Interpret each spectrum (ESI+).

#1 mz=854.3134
strong (>30%): 204.0858 [C8H14NO5+] 511.1597 [C20H31O15+]
medium (5-30%): 84.0828 97.0275 [C5H5O2+] 126.0535 [C6H8NO2+] 128.0425 138.0533 [C7H8NO2+] 157.1113 169.0694 [C5H13O6+] 195.0694 204.0356 [C3H10NO9+] 205.0876 227.1241 241.1948 [C18H25+] 261.1222 298.1053 [C17H16NO4+] 311.0419 335.9952 365.1020 [C21H17O6+] 366.1391 [C14H24NO10+] 400.0854 426.1148 435.1160 466.5360 481.9823 510.9432 512.1640 [C19H30NO15+] 512.1959 [C20H34NO14+] 528.4949 586.7360 586.8612 587.2272 608.3281 [C28H50NO13+] 637.8026 681.2538 [C29H45O18+ (C3H11NO7 lost)] 771.3338
Call: [M+H]+ of C32H55NO25; a weak lead is Glycan LNFP I, CC(=O)NC1C(OC2C(O)C(CO)OC(OC3C(CO)OC(O)C(O)C3O)C2O)OC(CO)C(O)C1OC1OC(CO)C(O)C(O)C1OC1OC(C)C(O)C(O)C1O or something close to it. Likely class: Organooxygen compounds. Retention time: 3.9 min.
Ranked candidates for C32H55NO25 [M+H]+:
  Glycan LNFP I, CC(=O)NC1C(OC2C(O)C(CO)OC(OC3C(CO)OC(O)C(O)C3O)C2O)OC(CO)C(O)C1OC1OC(CO)C(O)C(O)C1OC1OC(C)C(O)C(O)C1O, p=6%
  CC(=O)NC1C(OC2C(O)C(CO)OC(OC3C(CO)OC(O)C(O)C3O)C2O)OC(CO)C(OC2OC(C)C(O)C(O)C2O)C1OC1OC(CO)C(O)C(O)C1O, p=5%
  something else, p=89%

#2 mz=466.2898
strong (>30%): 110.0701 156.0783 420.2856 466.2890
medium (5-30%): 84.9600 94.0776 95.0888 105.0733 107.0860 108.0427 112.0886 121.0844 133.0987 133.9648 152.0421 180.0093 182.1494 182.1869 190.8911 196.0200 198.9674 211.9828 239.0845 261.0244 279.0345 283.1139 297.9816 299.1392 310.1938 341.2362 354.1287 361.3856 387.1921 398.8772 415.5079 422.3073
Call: Neutral losses: CH2O2 to 420.2856. By mass alone: 121.0844 C5H13O3+, 107.0860 C8H11+. Retention time: 4.3 min.

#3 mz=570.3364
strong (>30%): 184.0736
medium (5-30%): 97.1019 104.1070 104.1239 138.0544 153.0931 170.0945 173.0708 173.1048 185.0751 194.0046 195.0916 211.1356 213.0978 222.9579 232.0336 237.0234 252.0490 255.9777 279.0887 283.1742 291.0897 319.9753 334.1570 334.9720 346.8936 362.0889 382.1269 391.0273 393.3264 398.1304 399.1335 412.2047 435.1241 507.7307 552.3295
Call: By mass alone: 104.1070 C5H14NO+, 97.1019 C7H13+. Retention time: 4.2 min.

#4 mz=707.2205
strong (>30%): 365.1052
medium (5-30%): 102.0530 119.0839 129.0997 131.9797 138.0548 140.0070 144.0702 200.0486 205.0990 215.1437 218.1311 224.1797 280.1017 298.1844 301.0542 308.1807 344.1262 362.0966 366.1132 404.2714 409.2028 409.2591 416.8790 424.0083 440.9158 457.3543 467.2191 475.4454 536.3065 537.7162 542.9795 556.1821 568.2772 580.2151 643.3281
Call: By mass alone: 102.0530 C4H8NO2+. Retention time: 3.6 min.

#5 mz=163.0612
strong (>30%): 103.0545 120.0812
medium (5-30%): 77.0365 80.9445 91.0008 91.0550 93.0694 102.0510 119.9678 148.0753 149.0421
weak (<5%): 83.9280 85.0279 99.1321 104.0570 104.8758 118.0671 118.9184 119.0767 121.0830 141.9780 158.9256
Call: By mass alone: 103.0545 C8H7+. Retention time: 0.6 min.

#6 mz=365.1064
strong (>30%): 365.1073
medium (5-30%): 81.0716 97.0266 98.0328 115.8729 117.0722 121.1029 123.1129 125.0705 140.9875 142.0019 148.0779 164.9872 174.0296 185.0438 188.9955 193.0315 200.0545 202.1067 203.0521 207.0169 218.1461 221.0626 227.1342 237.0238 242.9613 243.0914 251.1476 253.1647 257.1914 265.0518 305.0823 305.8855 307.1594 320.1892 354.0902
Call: Tentative composition C12H22NaO11+. Retention time: 4.0 min.

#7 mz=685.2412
strong (>30%): 145.0491 [C6H9O4+] 163.0611 [C6H11O5+]
medium (5-30%): 85.0288 [C4H5O2+] 92.0429 97.0302 120.0897 127.0355 138.0497 157.0614 164.0632 184.0674 215.1303 223.1073 226.1235 232.8125 244.1659 245.0725 254.9831 [C2H7O14+] 255.0466 281.0006 [C4H9O14+] 285.0708 289.0988 [C23H13+] 303.0960 304.0346 317.0624 325.1121 [C12H21O10+] 346.1461 362.0945 365.0970 400.0335 482.9121 489.1970 [C22H33O12+ (C2H12O10 lost)] 495.9163 516.1597 602.8071 625.5773
Call: Tentative composition C24H45O22+. Retention time: 4.1 min.

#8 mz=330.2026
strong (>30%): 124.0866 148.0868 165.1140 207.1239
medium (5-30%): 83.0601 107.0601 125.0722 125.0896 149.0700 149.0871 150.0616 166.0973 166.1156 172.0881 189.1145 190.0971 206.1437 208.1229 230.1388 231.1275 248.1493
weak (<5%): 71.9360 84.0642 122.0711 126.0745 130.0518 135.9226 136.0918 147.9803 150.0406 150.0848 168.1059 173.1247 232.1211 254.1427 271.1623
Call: Formula candidates: C15H28N3O5+, score 0.17. Retention time: 0.5 min.

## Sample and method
Source: Homo sapiens
MS platform: maXis
Preparation in this study: Breast milk extracted with methanol or ethanol at 50% or 80%; C18 RP-UHPLC on Bruker maXis Impact, positive-mode LC-MS/MS.
Study design: Human breast milk was extracted with different solvents (methanol and ethanol at 50% and 80%) to compare extraction efficiency. Samples were analysed by C18 reversed-phase UHPLC-MS/MS in positive mode.
Extract: 80% methanol
Method: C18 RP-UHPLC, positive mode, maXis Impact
Material: breast milk
Title: Breast Milk metabolomics - Solvent Screen - take 2
Keywords: human samples, breast milk
